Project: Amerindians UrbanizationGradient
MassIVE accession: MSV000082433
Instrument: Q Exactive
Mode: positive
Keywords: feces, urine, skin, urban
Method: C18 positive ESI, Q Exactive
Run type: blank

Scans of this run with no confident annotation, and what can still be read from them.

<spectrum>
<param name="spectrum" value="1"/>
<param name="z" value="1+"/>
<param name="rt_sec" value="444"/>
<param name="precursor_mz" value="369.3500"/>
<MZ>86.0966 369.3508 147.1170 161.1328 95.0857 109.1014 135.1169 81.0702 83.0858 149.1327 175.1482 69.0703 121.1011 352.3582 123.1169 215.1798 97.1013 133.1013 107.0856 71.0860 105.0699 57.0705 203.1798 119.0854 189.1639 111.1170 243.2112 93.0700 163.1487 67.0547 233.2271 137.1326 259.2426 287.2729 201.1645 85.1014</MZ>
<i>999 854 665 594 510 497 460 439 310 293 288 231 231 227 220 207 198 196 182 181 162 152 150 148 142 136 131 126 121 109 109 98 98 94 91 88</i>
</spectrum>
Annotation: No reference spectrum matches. No formula scored well. By mass alone: 163.1487 C12H19+, 161.1328 C12H17+, 149.1327 C11H17+, 137.1326 C10H17+, 123.1169 C9H15+, 119.0854 C9H11+, 111.1170 C8H15+, 109.1014 C8H13+, 107.0856 C8H11+, 105.0699 C8H9+, 97.1013 C7H13+, 95.0857 C7H11+, 93.0700 C7H9+, 86.0966 C5H12N+, 85.1014 C6H13+, 83.0858 C6H11+, 81.0702 C6H9+, 71.0860 C5H11+, 69.0703 C5H9+, 67.0547 C5H7+, 57.0705 C4H9+. Commonly read as 86.0966 (leucine or isoleucine immonium), though other structures fit.

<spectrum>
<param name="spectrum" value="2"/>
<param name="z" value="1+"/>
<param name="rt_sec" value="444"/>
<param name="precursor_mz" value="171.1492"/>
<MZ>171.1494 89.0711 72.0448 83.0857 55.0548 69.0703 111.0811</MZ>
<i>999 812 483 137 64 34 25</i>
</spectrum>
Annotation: C9H19N2O+; most likely C9H18N2O as [M+H]+. No structure assigned. (p = 0.90).
Peak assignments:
- 171.1494: precursor
- 89.0711: C3H9N2O+ (C6H10 lost)
- 83.0857: C6H11+ (C3H8N2O lost)
- 72.0448: C3H6NO+ (C6H13N lost)
- 69.0703: C5H9+ (C4H10N2O lost)
- 55.0548: C4H7+ (C5H12N2O lost)
Candidates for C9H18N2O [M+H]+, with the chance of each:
- 3-Cyclohexyl-1,1-dimethylurea, CN(C)C(=O)NC1CCCCC1: 0.28
- not listed: 0.72

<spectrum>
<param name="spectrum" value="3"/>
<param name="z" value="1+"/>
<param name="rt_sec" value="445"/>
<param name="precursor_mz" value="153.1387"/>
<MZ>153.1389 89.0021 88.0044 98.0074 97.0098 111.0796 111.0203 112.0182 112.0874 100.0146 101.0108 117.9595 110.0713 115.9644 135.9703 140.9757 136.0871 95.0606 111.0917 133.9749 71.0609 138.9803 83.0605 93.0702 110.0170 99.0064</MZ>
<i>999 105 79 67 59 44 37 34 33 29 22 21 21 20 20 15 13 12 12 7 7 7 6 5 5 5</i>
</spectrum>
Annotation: Composition C9H17N2+; not identified further. This scan alone may not settle the call.

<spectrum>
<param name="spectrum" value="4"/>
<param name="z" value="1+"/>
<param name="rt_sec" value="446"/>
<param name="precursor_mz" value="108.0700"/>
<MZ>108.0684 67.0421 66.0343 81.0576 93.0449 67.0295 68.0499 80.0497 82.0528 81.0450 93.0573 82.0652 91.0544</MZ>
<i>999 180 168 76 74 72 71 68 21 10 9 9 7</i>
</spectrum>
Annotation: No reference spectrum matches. No formula scored well. By mass alone: 93.0449 C5H5N2+, 81.0450 C4H5N2+, 80.0497 C5H6N+, 68.0499 C4H6N+, 67.0295 C3H3N2+, 66.0343 C4H4N+.

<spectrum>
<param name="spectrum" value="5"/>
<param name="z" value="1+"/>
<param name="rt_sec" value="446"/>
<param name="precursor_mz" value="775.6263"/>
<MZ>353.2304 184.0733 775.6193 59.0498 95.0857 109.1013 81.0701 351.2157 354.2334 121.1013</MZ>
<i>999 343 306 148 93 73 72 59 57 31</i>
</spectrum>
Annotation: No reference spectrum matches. No formula scored well. By mass alone: 109.1013 C8H13+, 95.0857 C7H11+, 81.0701 C6H9+, 59.0498 C3H7O+.

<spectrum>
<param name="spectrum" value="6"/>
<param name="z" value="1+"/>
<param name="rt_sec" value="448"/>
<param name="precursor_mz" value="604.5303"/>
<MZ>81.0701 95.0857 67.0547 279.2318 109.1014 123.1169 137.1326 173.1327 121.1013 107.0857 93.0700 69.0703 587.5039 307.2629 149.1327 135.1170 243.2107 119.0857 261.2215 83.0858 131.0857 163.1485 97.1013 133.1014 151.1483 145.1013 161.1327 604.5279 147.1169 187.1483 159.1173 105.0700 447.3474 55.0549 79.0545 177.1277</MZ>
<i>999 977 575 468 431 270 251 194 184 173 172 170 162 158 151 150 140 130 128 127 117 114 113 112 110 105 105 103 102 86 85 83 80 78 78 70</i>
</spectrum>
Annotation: C38H70NO4+; most likely C38H66O4 as [M+NH4]+. No structure assigned. (p = 0.97).
Peak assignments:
- 604.5279: precursor
- 587.5039: C38H67O4+ (NH3 lost)
- 447.3474: C28H47O4+ (C10H23N lost)
- 307.2629: C20H35O2+
- 279.2318: C18H31O2+
- 261.2215: C18H29O+
- 243.2107: C18H27+
- 187.1483: C14H19+
- 177.1277: C12H17O+
- 173.1327: C13H17+
- 163.1485: C12H19+
- 161.1327: C12H17+
- 159.1173: C12H15+
- 151.1483: C11H19+
- 149.1327: C11H17+
- 145.1013: C11H13+
- 137.1326: C10H17+
- 131.0857: C10H11+
- 123.1169: C9H15+
- 119.0857: C9H11+
- 109.1014: C8H13+
- 107.0857: C8H11+
- 105.0700: C8H9+
- 97.1013: C7H13+
- 95.0857: C7H11+
- 93.0700: C7H9+
- 83.0858: C6H11+
- 81.0701: C6H9+
- 79.0545: C6H7+
- 69.0703: C5H9+
- 67.0547: C5H7+
- 55.0549: C4H7+

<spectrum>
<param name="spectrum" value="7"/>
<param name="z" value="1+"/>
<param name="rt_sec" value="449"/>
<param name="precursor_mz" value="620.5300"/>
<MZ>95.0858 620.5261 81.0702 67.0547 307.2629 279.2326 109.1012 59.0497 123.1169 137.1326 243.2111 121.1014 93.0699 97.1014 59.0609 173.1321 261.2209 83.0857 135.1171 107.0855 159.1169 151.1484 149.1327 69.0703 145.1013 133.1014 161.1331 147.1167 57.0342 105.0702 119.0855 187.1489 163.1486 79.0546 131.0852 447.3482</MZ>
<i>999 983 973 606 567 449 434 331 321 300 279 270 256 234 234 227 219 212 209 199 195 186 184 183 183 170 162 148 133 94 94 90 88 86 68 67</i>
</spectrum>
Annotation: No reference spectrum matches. No formula scored well. By mass alone: 173.1321 C13H17+, 163.1486 C12H19+, 161.1331 C12H17+, 159.1169 C12H15+, 151.1484 C11H19+, 149.1327 C11H17+, 145.1013 C11H13+, 137.1326 C10H17+, 131.0852 C10H11+, 123.1169 C9H15+, 119.0855 C9H11+, 109.1012 C8H13+, 107.0855 C8H11+, 105.0702 C8H9+, 97.1014 C7H13+, 95.0858 C7H11+, 93.0699 C7H9+, 83.0857 C6H11+, 81.0702 C6H9+, 79.0546 C6H7+, 69.0703 C5H9+, 67.0547 C5H7+, 59.0609 C2H7N2+, 59.0497 C3H7O+, 57.0342 C3H5O+.

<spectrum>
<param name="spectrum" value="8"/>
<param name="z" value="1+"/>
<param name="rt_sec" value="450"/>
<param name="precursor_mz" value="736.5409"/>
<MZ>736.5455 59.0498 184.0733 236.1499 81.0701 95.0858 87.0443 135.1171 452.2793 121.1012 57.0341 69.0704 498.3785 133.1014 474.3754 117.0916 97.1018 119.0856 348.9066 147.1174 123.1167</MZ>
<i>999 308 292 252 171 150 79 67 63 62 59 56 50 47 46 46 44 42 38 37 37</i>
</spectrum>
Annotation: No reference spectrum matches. No formula scored well. By mass alone: 123.1167 C9H15+, 119.0856 C9H11+, 117.0916 C6H13O2+, 97.1018 C7H13+, 95.0858 C7H11+, 87.0443 C4H7O2+, 81.0701 C6H9+, 69.0704 C5H9+, 59.0498 C3H7O+, 57.0341 C3H5O+.

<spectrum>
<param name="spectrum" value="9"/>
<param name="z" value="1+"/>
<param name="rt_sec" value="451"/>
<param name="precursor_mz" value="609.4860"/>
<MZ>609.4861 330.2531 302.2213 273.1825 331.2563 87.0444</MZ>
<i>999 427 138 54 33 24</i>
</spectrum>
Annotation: A weak lead: FA 36:5;O2 ethyl ester, C38H66O4, [M+Na]+. Another ion of the same compound would help confirm this. (p = 0.64).
Peak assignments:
- 609.4861: precursor
- 273.1825: C16H26NaO2+
- 87.0444: C4H7O2+

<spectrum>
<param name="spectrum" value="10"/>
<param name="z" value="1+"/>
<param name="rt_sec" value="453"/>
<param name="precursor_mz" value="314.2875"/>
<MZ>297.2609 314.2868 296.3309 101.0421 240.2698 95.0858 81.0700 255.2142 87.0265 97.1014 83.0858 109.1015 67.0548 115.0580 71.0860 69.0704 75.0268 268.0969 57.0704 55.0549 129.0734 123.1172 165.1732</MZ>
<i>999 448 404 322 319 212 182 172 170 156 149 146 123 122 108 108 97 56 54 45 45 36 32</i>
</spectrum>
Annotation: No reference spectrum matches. No formula scored well. Neutral losses: NH3 to 297.2609, C3H9N to 255.2142. By mass alone: 109.1015 C8H13+, 97.1014 C7H13+, 95.0858 C7H11+, 83.0858 C6H11+, 81.0700 C6H9+, 71.0860 C5H11+, 69.0704 C5H9+, 67.0548 C5H7+, 57.0704 C4H9+.

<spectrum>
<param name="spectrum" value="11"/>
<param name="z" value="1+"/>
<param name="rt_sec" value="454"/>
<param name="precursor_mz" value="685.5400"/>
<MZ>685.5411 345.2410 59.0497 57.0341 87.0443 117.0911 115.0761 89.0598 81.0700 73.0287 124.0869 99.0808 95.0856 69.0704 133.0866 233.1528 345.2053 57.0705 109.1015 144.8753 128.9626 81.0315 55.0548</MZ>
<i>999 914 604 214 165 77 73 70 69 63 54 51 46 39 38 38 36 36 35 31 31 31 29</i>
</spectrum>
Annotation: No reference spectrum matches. Ranked ion formulas (unconfirmed): C43H73O6+ (90% of fragment height). If right, neutral C43H72O6, [M+H]+. Assuming C43H73O6+: main product ions: 345.2410 C22H33O3+, 233.1528 C15H21O2+, 117.0911 C6H13O2+, 115.0761 C6H11O2+, 99.0808 C6H11O+, 95.0856 C7H11+, 87.0443 C4H7O2+, 81.0700 C6H9+, 73.0287 C3H5O2+, 69.0704 C5H9+, 59.0497 C3H7O+, 57.0341 C3H5O+.

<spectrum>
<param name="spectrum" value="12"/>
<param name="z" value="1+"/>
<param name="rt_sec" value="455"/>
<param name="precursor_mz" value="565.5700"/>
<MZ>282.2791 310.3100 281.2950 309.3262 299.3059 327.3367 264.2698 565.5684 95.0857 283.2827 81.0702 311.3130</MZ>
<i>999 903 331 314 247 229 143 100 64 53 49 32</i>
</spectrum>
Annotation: [M+H]+ of C36H72N2O2; probably N-[2-(hexadecanoylamino)ethyl]octadecanamide, CCCCCCCCCCCCCCCCCC(=O)NCCNC(=O)CCCCCCCCCCCCCCC or a near isomer. Likely class: Fatty Acyls. (p = 0.73).
Peak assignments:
- 565.5684: precursor
- 327.3367: C20H43N2O+
- 310.3100: C20H40NO+
- 309.3262: C20H41N2+
- 299.3059: C18H39N2O+
- 282.2791: C18H36NO+
- 281.2950: C18H37N2+
- 264.2698: C18H34N+
- 95.0857: C7H11+
- 81.0702: C6H9+
Candidates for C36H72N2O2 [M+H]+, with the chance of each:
- N-[2-(hexadecanoylamino)ethyl]octadecanamide, CCCCCCCCCCCCCCCCCC(=O)NCCNC(=O)CCCCCCCCCCCCCCC: 0.73
- not listed: 0.27

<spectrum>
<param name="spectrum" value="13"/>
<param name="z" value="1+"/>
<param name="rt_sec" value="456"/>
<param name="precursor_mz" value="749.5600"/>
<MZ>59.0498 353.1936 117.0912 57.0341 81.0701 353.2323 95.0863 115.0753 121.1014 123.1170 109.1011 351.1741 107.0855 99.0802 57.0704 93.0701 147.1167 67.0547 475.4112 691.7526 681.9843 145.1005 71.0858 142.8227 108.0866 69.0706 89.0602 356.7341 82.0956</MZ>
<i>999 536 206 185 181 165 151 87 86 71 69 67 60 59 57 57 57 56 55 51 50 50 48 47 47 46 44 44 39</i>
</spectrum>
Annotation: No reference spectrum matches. No formula scored well. By mass alone: 123.1170 C9H15+, 109.1011 C8H13+, 107.0855 C8H11+, 95.0863 C7H11+, 93.0701 C7H9+, 81.0701 C6H9+, 67.0547 C5H7+, 59.0498 C3H7O+, 57.0704 C4H9+, 57.0341 C3H5O+.

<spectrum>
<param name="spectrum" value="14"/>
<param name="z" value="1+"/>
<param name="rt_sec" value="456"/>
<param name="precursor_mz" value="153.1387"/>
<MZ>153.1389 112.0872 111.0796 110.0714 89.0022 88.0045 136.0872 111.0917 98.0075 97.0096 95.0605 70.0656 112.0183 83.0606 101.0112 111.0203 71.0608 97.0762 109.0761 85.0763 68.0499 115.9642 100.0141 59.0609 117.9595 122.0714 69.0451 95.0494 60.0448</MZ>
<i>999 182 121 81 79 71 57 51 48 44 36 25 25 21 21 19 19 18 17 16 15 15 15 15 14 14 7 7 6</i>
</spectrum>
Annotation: Composition C9H17N2+; not identified further. This scan alone may not settle the call.

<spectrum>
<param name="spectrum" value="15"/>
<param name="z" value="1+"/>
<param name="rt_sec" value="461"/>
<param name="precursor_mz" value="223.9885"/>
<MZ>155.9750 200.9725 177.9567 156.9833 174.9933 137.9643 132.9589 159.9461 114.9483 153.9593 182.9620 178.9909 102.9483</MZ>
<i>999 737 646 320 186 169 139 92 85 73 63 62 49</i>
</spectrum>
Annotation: Likely inorganic or metal-containing ion. (p = 0.80)
